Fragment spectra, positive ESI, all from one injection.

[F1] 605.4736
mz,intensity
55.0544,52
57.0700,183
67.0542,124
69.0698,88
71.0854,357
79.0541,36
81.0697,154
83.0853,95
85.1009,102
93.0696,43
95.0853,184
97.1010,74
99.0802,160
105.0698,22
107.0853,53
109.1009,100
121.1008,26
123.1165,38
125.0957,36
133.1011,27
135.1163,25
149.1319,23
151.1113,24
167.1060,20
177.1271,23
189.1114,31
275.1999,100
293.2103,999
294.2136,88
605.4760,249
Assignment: Ion formula probably C37H65O6+. Confidence 0.85. It comes off at 9.9 min.
Annotated peaks: 55.0544 C4H7+; 57.0700 C4H9+; 67.0542 C5H7+; 69.0698 C5H9+; 71.0854 C5H11+; 81.0697 C6H9+; 83.0853 C6H11+; 85.1009 C6H13+; 93.0696 C7H9+; 95.0853 C7H11+; 97.1010 C7H13+; 99.0802 C6H11O+; 107.0853 C8H11+; 109.1009 C8H13+; 275.1999 C18H27O2+; 293.2103 C18H29O3+; 605.4760 precursor

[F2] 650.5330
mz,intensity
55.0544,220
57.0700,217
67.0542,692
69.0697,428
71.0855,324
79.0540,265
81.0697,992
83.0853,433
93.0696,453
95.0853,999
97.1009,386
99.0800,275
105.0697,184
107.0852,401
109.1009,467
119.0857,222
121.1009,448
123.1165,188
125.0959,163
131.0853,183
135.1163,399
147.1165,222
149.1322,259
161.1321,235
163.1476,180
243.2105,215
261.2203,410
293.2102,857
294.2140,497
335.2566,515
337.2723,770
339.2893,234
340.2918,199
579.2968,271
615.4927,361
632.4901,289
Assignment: Ion formula probably C39H72NO6+. It comes off at 9.9 min.
Annotated peaks: 55.0544 C4H7+; 57.0700 C4H9+; 67.0542 C5H7+; 69.0697 C5H9+; 71.0855 C5H11+; 79.0540 C6H7+; 81.0697 C6H9+; 83.0853 C6H11+; 93.0696 C7H9+; 95.0853 C7H11+; 97.1009 C7H13+; 99.0800 C6H11O+; 105.0697 C8H9+; 107.0852 C8H11+; 109.1009 C8H13+; 119.0857 C9H11+; 123.1165 C9H15+; 125.0959 C8H13O+; 131.0853 C10H11+; 135.1163 C10H15+; 147.1165 C11H15+; 149.1322 C11H17+; 161.1321 C12H17+; 163.1476 C12H19+; 243.2105 C18H27+; 261.2203 C18H29O+; 293.2102 C18H29O3+; 335.2566 C21H35O3+; 337.2723 C21H37O3+; 339.2893 C21H39O3+

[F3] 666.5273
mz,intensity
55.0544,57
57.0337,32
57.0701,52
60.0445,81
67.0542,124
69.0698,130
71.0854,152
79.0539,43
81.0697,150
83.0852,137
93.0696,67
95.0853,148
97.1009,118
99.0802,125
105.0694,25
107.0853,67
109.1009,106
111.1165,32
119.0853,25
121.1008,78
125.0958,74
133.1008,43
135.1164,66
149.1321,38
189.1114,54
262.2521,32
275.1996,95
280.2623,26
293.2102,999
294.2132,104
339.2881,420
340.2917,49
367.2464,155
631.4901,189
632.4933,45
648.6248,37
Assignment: Ion formula probably C39H72NO7+. It comes off at 9.9 min.
Annotated peaks: 55.0544 C4H7+; 57.0701 C4H9+; 67.0542 C5H7+; 69.0698 C5H9+; 71.0854 C5H11+; 79.0539 C6H7+; 81.0697 C6H9+; 83.0852 C6H11+; 93.0696 C7H9+; 95.0853 C7H11+; 97.1009 C7H13+; 99.0802 C6H11O+; 107.0853 C8H11+; 109.1009 C8H13+; 125.0958 C8H13O+; 133.1008 C10H13+; 135.1164 C10H15+; 189.1114 C9H17O4+; 275.1996 C18H27O2+; 293.2102 C18H29O3+; 339.2881 C21H39O3+; 367.2464 C21H35O5+; 631.4901 C39H67O6+

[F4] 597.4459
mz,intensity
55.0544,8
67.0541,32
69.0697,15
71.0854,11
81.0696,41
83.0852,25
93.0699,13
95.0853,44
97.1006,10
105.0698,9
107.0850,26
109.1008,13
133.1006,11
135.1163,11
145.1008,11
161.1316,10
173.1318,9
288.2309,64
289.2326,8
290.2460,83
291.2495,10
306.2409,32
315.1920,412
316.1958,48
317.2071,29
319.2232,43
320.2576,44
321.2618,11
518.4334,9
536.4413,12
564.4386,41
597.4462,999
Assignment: Ion formula probably C36H62NaO5+. A better scan would help confirm this. Confidence 0.63. It comes off at 9.9 min.
Annotated peaks: 67.0541 C5H7+; 81.0696 C6H9+; 83.0852 C6H11+; 95.0853 C7H11+; 107.0850 C8H11+; 315.1920 C18H28NaO3+; 317.2071 C18H30NaO3+; 319.2232 C18H32NaO3+; 597.4462 precursor

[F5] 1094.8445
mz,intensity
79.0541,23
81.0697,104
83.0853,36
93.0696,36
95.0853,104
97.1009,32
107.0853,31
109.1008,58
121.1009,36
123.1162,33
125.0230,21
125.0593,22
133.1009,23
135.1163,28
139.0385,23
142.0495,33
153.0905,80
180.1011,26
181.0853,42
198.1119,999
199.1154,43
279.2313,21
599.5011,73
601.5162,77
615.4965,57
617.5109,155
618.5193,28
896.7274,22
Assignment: By mass alone: 109.1008 C8H13+, 95.0853 C7H11+, 81.0697 C6H9+. It comes off at 9.9 min.

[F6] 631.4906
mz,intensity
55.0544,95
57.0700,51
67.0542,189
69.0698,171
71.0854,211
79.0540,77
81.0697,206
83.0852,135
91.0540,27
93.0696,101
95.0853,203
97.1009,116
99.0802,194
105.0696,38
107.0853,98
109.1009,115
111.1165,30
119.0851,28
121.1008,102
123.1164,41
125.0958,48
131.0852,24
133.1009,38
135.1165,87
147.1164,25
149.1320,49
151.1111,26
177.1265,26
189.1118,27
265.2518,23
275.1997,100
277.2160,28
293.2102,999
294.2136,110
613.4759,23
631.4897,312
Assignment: Ion formula probably C39H67O6+. It comes off at 9.9 min.
Annotated peaks: 55.0544 C4H7+; 57.0700 C4H9+; 67.0542 C5H7+; 69.0698 C5H9+; 71.0854 C5H11+; 79.0540 C6H7+; 81.0697 C6H9+; 83.0852 C6H11+; 93.0696 C7H9+; 95.0853 C7H11+; 97.1009 C7H13+; 99.0802 C6H11O+; 107.0853 C8H11+; 109.1009 C8H13+; 123.1164 C9H15+; 125.0958 C8H13O+; 135.1165 C10H15+; 149.1320 C11H17+; 275.1997 C18H27O2+; 293.2102 C18H29O3+; 631.4897 precursor

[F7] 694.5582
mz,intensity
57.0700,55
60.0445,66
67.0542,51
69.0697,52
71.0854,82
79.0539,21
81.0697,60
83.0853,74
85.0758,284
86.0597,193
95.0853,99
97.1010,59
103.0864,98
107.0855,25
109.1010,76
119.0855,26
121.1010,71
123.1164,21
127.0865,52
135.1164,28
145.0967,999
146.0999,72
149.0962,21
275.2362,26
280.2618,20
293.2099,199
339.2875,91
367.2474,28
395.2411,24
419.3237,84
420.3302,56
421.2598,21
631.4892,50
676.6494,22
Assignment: By mass alone: 145.0967 C6H13N2O2+, 127.0865 C6H11N2O+, 109.1010 C8H13+, 103.0864 C4H11N2O+, 97.1010 C7H13+, 95.0853 C7H11+, 86.0597 C4H8NO+, 85.0758 C4H9N2+, 83.0853 C6H11+, 81.0697 C6H9+, 71.0854 C5H11+, 69.0697 C5H9+, 67.0542 C5H7+, 60.0445 C2H6NO+, 57.0700 C4H9+. It comes off at 10.0 min.

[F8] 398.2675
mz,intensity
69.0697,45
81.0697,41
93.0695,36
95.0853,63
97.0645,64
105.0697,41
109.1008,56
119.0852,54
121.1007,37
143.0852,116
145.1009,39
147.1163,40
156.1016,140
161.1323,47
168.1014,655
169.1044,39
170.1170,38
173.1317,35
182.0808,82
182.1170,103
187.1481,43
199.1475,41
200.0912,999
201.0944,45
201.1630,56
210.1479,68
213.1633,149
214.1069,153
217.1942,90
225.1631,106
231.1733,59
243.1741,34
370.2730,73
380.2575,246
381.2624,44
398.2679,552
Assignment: Ion formula probably C25H36NO3+. Confidence 0.59. It comes off at 10.0 min.
Chance of each structure: CC1CC(C)C2C(C=CC(C3(C)OC3C)C2C(=O)C2=C(O)C(C(C)C)N(C)C2=O)C1 as [M+H-H2O]+, p=0.14; CC=C(C)C1C(C)=CC2C=CCC(C)C2C1C(O)=C1C(=O)C(C(C)C)N(C)C1=O as [M+H]+ (in silico), p=0.04; something else, p=0.82
Annotated peaks: 69.0697 C5H9+; 81.0697 C6H9+; 95.0853 C7H11+; 97.0645 C6H9O+; 105.0697 C8H9+; 109.1008 C8H13+; 119.0852 C9H11+; 143.0852 C11H11+; 156.1016 C8H14NO2+; 161.1323 C12H17+; 168.1014 C9H14NO2+; 182.0808 C9H12NO3+; 182.1170 C10H16NO2+; 187.1481 C14H19+; 199.1475 C15H19+; 201.1630 C15H21+; 210.1479 C12H20NO2+; 213.1633 C16H21+; 217.1942 C16H25+; 225.1631 C17H21+; 231.1733 C16H23O+; 370.2730 C24H36NO2+; 380.2575 C25H34NO2+; 398.2679 precursor

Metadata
Organism: Alternaria
Mass spectrometer: Q Exactive
Study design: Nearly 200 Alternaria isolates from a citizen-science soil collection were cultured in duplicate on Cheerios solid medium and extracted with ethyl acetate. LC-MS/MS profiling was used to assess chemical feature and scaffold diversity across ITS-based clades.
Time: 3 weeks
Extract: ethyl acetate
Method: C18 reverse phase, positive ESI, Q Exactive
Material: fungal culture extract
Project: Chemical and Genetic Fungal Diversity
Keywords: LCMS, ALTERNARIA
